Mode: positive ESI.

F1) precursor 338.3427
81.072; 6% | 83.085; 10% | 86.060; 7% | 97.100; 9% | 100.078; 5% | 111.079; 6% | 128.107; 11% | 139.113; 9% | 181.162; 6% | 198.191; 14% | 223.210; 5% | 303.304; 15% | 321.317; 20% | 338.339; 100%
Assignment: Likely the lipid FA 22:1 amide (C22H43NO, [M+H]+). Observed at 5.6 min.

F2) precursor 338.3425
83.085; 10% C6H11+ | 86.060; 6% C4H8NO+ | 97.102; 7% C7H13+ | 114.092; 13% C6H12NO+ | 121.100; 8% C9H13+ | 125.131; 10% C9H17+ | 128.108; 6% C7H14NO+ | 184.172; 6% | 191.181; 6% | 212.199; 11% | 303.299; 12% | 321.315; 29% C22H41O+ | 322.323; 9% | 338.342; 100% precursor
Assignment: Tentatively the lipid FA 22:1 amide (C22H43NO, [M+H]+). (p = 0.58). Observed at 5.6 min.

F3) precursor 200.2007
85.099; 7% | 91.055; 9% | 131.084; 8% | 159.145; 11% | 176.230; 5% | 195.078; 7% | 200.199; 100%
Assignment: Tentative composition C12H26NO+. Observed at 5.8 min.

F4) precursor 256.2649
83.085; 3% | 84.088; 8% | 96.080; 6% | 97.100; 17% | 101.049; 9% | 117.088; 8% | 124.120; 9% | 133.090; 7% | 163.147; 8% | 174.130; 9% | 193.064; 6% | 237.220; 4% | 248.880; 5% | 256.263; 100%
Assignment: Tentative composition C16H34NO+. This scan alone may not settle the call. Observed at 5.9 min.

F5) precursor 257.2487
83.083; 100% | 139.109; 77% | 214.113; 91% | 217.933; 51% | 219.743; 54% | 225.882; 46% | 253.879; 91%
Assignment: Tentative composition C16H33O2+. This scan alone may not settle the call. Observed at 6.0 min.

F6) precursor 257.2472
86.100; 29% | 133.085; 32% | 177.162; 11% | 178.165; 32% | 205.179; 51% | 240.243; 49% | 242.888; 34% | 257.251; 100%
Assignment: Likely formula C16H32O2 ([M+H]+, ion C16H33O2+). Observed at 6.0 min.

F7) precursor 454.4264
143.147; 8% | 166.122; 9% C10H16NO+ | 184.135; 61% | 187.039; 15% | 270.316; 30% C18H40N+ | 272.325; 7% | 389.222; 7% | 402.288; 7% | 408.423; 13% | 436.416; 100% C28H54NO2+ | 437.413; 22% | 438.433; 7% | 439.315; 9% | 454.420; 14% precursor
Assignment: Likely formula C28H55NO3 ([M+H]+, ion C28H56NO3+). (p = 0.84). Observed at 6.1 min.
Structure candidates for C28H55NO3 [M+H]+, most likely first: 10-(octadecylamino)-10-oxodecanoic acid, CCCCCCCCCCCCCCCCCCNC(=O)CCCCCCCCC(=O)O, p=0.29; other, p=0.71

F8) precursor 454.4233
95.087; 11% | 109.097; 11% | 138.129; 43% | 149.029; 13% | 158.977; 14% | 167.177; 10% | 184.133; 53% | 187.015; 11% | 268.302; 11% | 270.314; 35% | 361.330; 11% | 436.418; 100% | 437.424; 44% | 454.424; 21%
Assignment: Composition C28H56NO3+; not identified further. This scan alone may not settle the call. Observed at 6.1 min.

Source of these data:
Instrument: maXis
This injection: method: RP C18 LC-MS/MS positive, maXis qTOF; run type: blank
Dataset: AMG 500 antibiotics 09222016
Tags: Fecal, American Gut, antibiotic
